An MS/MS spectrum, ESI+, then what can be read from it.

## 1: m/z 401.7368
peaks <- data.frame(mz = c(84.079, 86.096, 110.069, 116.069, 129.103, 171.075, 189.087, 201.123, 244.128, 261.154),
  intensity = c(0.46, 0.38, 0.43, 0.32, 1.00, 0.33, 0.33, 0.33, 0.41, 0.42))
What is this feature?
Low-mass fragments fit 129.103 C6H13N2O+, 86.096 C5H12N+. Often a marker: 86.096 (leucine or isoleucine immonium); isomers are possible. tR 2.2 min.

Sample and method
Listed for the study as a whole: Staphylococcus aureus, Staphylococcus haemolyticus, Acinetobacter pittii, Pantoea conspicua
Mass spectrometer: maXis
Study design: Bacterial isolates from the International Space Station were extracted with 50% methanol and profiled by C18 LC-MS/MS in positive mode. The study pairs metabolomic data with metagenomes of each isolate. Runs include isolate samples, solvent and resuspension buffer blanks.
Material: bacterial isolate extract
Method: C18 reversed phase, positive mode, maXis Impact
Extract: 50% methanol
Data set: Metabolome vs Metagenome Project
Repository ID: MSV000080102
